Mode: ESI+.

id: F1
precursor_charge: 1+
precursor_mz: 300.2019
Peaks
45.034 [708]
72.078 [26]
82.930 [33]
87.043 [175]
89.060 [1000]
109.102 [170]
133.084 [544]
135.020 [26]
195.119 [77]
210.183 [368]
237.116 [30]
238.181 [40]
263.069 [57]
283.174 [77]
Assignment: Likely Hexaethylene glycol, OCCOCCOCCOCCOCCOCCO (C12H26O7, [M+NH4]+). (p = 0.87). tR 13.4 min.
Annotated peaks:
m/z 45.034 C2H5O+
m/z 87.043 C4H7O2+
m/z 89.060 C4H9O2+
m/z 109.102 C8H13+ loss of C4H17NO7
m/z 283.174 C12H27O7+ loss of NH3
Candidates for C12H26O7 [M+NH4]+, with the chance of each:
0.87 Hexaethylene glycol, OCCOCCOCCOCCOCCOCCO
0.13 something else

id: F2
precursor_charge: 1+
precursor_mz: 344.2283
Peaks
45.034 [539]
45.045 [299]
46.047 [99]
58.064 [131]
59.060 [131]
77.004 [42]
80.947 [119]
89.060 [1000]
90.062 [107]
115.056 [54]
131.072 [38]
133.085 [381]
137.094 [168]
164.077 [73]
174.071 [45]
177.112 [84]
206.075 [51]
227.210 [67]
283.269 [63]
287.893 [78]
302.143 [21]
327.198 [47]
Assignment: [M+NH4]+ of C14H30O8; best candidate, uncertain: heptaethylene glycol, OCCOCCOCCOCCOCCOCCOCCO. A better scan would help confirm this. (p = 0.52). tR 13.5 min.
Annotated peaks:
m/z 45.034 C2H5O+
m/z 89.060 C4H9O2+
m/z 133.085 C6H13O3+
m/z 177.112 C8H17O4+ loss of C6H17NO4
Candidates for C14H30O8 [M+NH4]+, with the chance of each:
0.52 heptaethylene glycol, OCCOCCOCCOCCOCCOCCOCCO
0.48 something else

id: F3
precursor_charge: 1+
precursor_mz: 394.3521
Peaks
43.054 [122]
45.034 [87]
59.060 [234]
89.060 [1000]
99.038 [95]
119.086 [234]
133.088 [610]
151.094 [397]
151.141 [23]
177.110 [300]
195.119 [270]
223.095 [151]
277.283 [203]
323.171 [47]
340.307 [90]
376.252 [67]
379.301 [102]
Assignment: Best ion formula, uncertain: C21H48NO5+. A better scan would help confirm this. tR 13.5 min.

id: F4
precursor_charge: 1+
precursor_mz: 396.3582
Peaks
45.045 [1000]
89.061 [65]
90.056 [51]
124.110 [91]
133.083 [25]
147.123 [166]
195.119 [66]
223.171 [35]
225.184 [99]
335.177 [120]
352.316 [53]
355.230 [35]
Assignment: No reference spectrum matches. Candidate ion formulas, none certain: C23H46N3O2+, score 0.18. Small ions: 90.056 C3H8NO2+. tR 13.5 min.

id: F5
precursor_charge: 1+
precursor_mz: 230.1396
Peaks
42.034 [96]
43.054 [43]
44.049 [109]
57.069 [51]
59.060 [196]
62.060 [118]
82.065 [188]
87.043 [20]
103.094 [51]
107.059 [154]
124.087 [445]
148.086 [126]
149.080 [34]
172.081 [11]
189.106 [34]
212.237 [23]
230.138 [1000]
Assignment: Best ion formula, uncertain: C12H16N5+. (p = 0.62). tR 13.5 min.
Annotated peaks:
m/z 42.034 C2H4N+ loss of C10H12N4
m/z 43.054 C3H7+ loss of C9H9N5
m/z 44.049 C2H6N+ loss of C10H10N4
m/z 57.069 C4H9+ loss of C8H7N5
m/z 59.060 C2H7N2+ loss of C10H9N3
m/z 82.065 C5H8N+ loss of C7H8N4
m/z 124.087 C6H10N3+ loss of C6H6N2
m/z 148.086 C8H10N3+ loss of C4H6N2
m/z 230.138 C12H16N5+ (precursor)

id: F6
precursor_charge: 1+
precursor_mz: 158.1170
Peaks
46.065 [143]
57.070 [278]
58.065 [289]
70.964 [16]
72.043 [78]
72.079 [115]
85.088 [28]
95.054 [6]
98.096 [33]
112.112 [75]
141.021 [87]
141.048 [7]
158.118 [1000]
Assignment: Likely formula C8H15NO2 ([M+H]+, ion C8H16NO2+). (p = 0.89). tR 13.5 min.
Annotated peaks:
m/z 46.065 C2H8N+ loss of C6H8O2
m/z 57.070 C4H9+ loss of C4H7NO2
m/z 58.065 C3H8N+ loss of C5H8O2
m/z 98.096 C6H12N+ loss of C2H4O2
m/z 112.112 C7H14N+ loss of CH2O2
m/z 158.118 C8H16NO2+ (precursor)

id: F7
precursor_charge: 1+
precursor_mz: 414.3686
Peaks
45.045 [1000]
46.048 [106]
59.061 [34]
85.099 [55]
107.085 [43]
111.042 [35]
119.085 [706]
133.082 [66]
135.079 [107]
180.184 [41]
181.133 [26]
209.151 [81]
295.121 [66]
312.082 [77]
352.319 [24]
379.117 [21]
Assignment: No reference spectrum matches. Candidate ion formulas, none certain: C23H48N3O3+, score 0.26. Small ions: 119.085 C9H11+. tR 13.5 min.

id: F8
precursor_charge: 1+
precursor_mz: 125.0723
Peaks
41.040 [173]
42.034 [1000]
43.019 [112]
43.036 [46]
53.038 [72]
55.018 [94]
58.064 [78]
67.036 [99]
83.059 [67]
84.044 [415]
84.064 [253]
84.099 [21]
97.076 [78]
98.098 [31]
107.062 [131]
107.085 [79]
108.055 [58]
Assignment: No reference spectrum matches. Formula: undetermined. Precursor loses H2O to 107.062. Small ions: 97.076 C5H9N2+, 84.044 C4H6NO+, 55.018 C3H3O+, 53.038 C4H5+, 43.019 C2H3O+, 42.034 C2H4N+. Often a marker: 84.044 (glutamate or glutamine fragment); isomers are possible. tR 13.6 min.

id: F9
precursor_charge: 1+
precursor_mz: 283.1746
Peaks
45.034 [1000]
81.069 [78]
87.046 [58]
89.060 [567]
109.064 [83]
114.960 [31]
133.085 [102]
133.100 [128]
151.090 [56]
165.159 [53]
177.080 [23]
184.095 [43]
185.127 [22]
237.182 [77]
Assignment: [M+H]+ of C12H26O7; best candidate, uncertain: Hexaethylene glycol, OCCOCCOCCOCCOCCOCCO. (p = 0.66). tR 13.6 min.
Annotated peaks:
m/z 45.034 C2H5O+
m/z 81.069 C6H9+
m/z 89.060 C4H9O2+ loss of C8H18O5
m/z 109.064 C7H9O+ loss of C5H18O6
m/z 133.085 C6H13O3+ loss of C6H14O4
m/z 133.100 C10H13+ loss of C2H14O7
Candidates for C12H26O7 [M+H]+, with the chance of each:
0.66 Hexaethylene glycol, OCCOCCOCCOCCOCCOCCO
0.34 something else

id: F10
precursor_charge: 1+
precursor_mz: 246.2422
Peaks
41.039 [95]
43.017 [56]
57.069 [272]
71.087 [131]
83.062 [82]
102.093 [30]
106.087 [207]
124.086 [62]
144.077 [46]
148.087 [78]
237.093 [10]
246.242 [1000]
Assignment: Best ion formula, uncertain: C14H32NO2+. (p = 0.82). tR 13.6 min.
Annotated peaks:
m/z 41.039 C3H5+
m/z 43.017 C2H3O+
m/z 57.069 C4H9+ loss of C10H23NO2
m/z 106.087 C4H12NO2+ loss of C10H20
m/z 246.242 C14H32NO2+ (precursor)
Candidates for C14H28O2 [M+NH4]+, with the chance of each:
0.17 2,11-dimethyldodecanoic acid, CC(C)CCCCCCCCC(C)C(=O)O
0.05 3,7-dimethyldodecanoic acid, CCCCCC(C)CCCC(C)CC(=O)O
0.78 something else

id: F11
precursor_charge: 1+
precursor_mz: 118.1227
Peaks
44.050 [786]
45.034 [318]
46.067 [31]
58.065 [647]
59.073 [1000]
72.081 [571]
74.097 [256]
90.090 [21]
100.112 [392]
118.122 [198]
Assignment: Likely N,N-Diethylethanolamine, CCN(CC)CCO (C6H15NO, [M+H]+). Likely class: Organonitrogen compounds. (p = 0.80). tR 13.7 min.
Annotated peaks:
m/z 45.034 C2H5O+ loss of C4H11N
m/z 58.065 C3H8N+ loss of C3H8O
m/z 72.081 C4H10N+ loss of C2H6O
m/z 74.097 C4H12N+ loss of C2H4O
m/z 100.112 C6H14N+ loss of H2O
m/z 118.122 C6H16NO+ (precursor)
Candidates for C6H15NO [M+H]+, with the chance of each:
0.80 N,N-Diethylethanolamine, CCN(CC)CCO
0.20 something else

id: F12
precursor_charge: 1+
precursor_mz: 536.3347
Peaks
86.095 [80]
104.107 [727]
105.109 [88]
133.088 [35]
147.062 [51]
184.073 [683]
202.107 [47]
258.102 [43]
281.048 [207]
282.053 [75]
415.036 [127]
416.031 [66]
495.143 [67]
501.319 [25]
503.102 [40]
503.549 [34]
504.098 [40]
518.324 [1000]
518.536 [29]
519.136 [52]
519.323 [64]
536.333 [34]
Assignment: Likely formula C26H50NO8P ([M+H]+, ion C26H51NO8P+). (p = 0.77). tR 13.7 min.
Annotated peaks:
m/z 86.095 C5H12N+
m/z 104.107 C5H14NO+
m/z 184.073 C5H15NO4P+
m/z 202.107 C9H16NO4+
m/z 518.324 C26H49NO7P+ loss of H2O
m/z 536.333 C26H51NO8P+ (precursor)

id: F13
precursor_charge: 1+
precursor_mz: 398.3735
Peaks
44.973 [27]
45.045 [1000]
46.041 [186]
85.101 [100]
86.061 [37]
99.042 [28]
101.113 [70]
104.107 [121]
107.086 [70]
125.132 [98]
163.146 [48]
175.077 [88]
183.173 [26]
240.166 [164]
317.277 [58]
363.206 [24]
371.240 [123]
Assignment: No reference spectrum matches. Candidate ion formulas, none certain: C23H48N3O2+, score 0.28. Small ions: 125.132 C9H17+, 107.086 C8H11+, 104.107 C5H14NO+, 85.101 C6H13+. tR 13.7 min.

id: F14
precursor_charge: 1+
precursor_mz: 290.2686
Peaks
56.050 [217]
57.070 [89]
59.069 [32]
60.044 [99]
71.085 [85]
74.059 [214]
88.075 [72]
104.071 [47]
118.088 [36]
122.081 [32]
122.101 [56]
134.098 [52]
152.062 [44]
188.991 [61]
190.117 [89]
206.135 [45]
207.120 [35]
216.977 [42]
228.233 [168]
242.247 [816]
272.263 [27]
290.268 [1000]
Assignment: Tentatively N,N-bis(2-hydroxyethyl)dodecan-1-amine oxide, CCCCCCCCCCCC[N+]([O-])(CCO)CCO or a related isomer (C16H35NO3, [M+H]+). Likely class: Organonitrogen compounds. (p = 0.57). tR 13.7 min.
Annotated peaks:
m/z 56.050 C3H6N+
m/z 57.070 C4H9+
m/z 60.044 C2H6NO+
m/z 71.085 C5H11+
m/z 74.059 C3H8NO+
m/z 88.075 C4H10NO+
m/z 104.071 C4H10NO2+ loss of C12H26O
m/z 228.233 C14H30NO+ loss of C2H6O2
m/z 242.247 C15H32NO+ loss of CH4O2
m/z 290.268 C16H36NO3+ (precursor)
Candidates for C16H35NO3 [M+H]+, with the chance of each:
0.57 N,N-bis(2-hydroxyethyl)dodecan-1-amine oxide, CCCCCCCCCCCC[N+]([O-])(CCO)CCO
0.43 something else

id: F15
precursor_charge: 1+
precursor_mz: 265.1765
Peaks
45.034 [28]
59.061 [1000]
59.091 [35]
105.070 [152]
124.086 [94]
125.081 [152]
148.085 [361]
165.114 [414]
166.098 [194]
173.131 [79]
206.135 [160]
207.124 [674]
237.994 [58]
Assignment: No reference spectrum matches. Candidate ion formulas, none certain: C12H21N6O+, score 0.15. Small ions: 125.081 C5H9N4+, 59.061 C2H7N2+. tR 13.9 min.

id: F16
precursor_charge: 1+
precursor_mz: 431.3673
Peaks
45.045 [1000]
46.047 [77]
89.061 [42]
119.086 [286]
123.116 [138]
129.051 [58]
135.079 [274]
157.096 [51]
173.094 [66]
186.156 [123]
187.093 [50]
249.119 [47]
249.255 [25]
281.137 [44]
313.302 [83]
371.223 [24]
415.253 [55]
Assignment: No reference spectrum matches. Formula: undetermined. Small ions: 123.116 C9H15+, 119.086 C9H11+. tR 14.0 min.

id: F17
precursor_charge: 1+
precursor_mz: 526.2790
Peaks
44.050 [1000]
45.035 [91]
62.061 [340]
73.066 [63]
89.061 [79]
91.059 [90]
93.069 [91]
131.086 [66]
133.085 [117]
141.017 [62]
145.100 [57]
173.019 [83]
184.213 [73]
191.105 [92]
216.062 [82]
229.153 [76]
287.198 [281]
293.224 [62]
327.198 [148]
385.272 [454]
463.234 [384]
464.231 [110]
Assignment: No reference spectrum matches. Formula: undetermined. Small ions: 131.086 C10H11+, 93.069 C7H9+, 62.061 C2H8NO+, 44.050 C2H6N+. tR 14.1 min.

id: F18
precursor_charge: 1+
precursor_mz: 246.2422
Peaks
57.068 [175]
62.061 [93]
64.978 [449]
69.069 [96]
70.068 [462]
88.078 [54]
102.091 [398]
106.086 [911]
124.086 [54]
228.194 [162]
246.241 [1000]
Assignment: Likely formula C14H31NO2 ([M+H]+, ion C14H32NO2+). tR 14.1 min.

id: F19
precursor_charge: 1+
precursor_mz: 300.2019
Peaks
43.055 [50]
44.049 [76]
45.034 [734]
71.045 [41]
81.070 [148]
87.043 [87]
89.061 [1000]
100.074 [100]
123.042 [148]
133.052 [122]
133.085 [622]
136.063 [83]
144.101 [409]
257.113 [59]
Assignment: The ion is C12H30NO7+. (p = 0.91). tR 14.2 min.
Annotated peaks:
m/z 43.055 C3H7+
m/z 45.034 C2H5O+
m/z 81.070 C6H9+
m/z 87.043 C4H7O2+
m/z 133.085 C6H13O3+ loss of C6H17NO4

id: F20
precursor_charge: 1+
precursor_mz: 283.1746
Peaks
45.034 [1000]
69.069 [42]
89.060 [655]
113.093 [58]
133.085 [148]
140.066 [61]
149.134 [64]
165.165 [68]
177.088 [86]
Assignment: [M+H]+ of C12H26O7; best candidate, uncertain: Hexaethylene glycol, OCCOCCOCCOCCOCCOCCO. (p = 0.69). tR 14.2 min.
Annotated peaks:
m/z 45.034 C2H5O+
m/z 69.069 C5H9+
m/z 89.060 C4H9O2+ loss of C8H18O5
m/z 133.085 C6H13O3+ loss of C6H14O4
Candidates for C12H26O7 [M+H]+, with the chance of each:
0.69 Hexaethylene glycol, OCCOCCOCCOCCOCCOCCO
0.31 something else

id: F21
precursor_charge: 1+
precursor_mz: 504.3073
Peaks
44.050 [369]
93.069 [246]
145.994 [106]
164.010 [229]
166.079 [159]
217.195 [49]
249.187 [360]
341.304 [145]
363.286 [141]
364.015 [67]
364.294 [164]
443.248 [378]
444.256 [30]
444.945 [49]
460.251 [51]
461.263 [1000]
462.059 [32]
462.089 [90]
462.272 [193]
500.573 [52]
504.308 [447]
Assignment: Tentatively the lipid LPE 18:0 (C23H48NO7P, [M+Na]+). (p = 0.56). tR 14.3 min.
Annotated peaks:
m/z 44.050 C2H6N+
m/z 93.069 C7H9+
m/z 217.195 C16H25+
m/z 341.304 C21H41O3+ loss of C2H7NNaO4P
m/z 363.286 C21H40NaO3+ loss of C2H8NO4P
m/z 461.263 C21H43NaO7P+ loss of C2H5N
m/z 504.308 C23H48NNaO7P+ (precursor)

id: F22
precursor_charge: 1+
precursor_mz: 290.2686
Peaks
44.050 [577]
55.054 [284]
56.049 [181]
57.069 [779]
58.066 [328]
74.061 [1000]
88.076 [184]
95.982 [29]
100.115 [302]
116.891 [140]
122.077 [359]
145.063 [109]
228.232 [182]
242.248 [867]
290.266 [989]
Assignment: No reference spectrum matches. Candidate ion formulas, none certain: C16H36NO3+, score 0.54. Under C16H36NO3+: fragments: 242.248 C15H32NO+, 228.232 C14H30NO+, 88.076 C4H10NO+, 74.061 C3H8NO+, 57.069 C4H9+, 56.049 C3H6N+, 55.054 C4H7+. tR 14.5 min.

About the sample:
Organism or sample type: Homo sapiens
Mass spectrometer: 6545 Q-TOF LC/MS
This injection: dose: 2 uL injection
Project: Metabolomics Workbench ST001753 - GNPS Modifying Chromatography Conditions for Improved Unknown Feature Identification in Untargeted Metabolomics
Keywords: GNPS
